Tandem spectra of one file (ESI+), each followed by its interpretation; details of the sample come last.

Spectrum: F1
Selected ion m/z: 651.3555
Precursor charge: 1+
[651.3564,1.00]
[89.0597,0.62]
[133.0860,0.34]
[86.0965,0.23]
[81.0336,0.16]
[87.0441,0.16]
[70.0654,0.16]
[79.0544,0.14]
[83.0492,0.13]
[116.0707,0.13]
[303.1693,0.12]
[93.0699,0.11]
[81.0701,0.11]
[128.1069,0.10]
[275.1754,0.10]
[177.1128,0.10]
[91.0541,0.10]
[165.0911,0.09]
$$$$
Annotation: Fragments with one fitting formula: 128.1069 C7H14NO+, 116.0707 C5H10NO2+, 93.0699 C7H9+, 91.0541 C7H7+, 89.0597 C4H9O2+, 87.0441 C4H7O2+, 86.0965 C5H12N+, 83.0492 C5H7O+, 81.0701 C6H9+, 81.0336 C5H5O+, 79.0544 C6H7+, 70.0654 C4H8N+. Commonly read as 91.0541 (benzyl or tropylium), 89.0597 (polyethylene glycol unit), 86.0965 (leucine or isoleucine immonium), though other structures fit. No confident formula. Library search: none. Eluted at 4.1 min.

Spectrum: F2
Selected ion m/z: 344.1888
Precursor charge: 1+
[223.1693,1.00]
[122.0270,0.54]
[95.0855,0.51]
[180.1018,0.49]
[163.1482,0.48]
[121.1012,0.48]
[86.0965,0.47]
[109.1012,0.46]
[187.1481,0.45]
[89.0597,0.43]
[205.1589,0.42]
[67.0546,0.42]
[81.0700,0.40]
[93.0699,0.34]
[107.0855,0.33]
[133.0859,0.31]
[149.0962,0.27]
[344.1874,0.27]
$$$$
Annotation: Likely formula C17H29NO4S ([M+H]+, ion C17H30NO4S+). (p = 0.83). Eluted at 4.1 min.
Annotated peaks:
344.1874: C17H30NO4S+ (precursor)
223.1693: C14H23O2+
205.1589: C14H21O+
187.1481: C14H19+
180.1018: C10H14NO2+
163.1482: C12H19+
149.0962: C10H13O+
122.0270: C3H8NO2S+
121.1012: C9H13+
109.1012: C8H13+
107.0855: C8H11+
95.0855: C7H11+
93.0699: C7H9+
86.0965: C5H12N+
81.0700: C6H9+
67.0546: C5H7+

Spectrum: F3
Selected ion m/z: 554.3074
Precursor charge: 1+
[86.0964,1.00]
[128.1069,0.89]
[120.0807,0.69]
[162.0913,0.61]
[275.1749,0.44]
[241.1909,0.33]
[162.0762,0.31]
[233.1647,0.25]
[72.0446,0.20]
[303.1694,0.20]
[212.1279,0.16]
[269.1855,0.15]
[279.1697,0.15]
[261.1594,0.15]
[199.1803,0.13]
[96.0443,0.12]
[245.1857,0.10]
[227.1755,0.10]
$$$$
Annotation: Tentative composition C30H45NNaO7+. This ion alone may not settle the call. (p = 0.55). Eluted at 4.1 min.
Annotated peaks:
212.1279: C11H18NO3+
162.0913: C10H12NO+
162.0762: C6H12NO4+
128.1069: C7H14NO+
120.0807: C8H10N+
96.0443: C5H6NO+
86.0964: C5H12N+
72.0446: C3H6NO+

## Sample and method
Organism: Homo sapiens
Instrument: Q Exactive
Study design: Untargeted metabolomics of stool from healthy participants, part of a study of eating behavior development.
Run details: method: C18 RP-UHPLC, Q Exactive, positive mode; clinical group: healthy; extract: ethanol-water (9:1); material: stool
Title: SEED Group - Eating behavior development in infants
Tags: Metabolomics
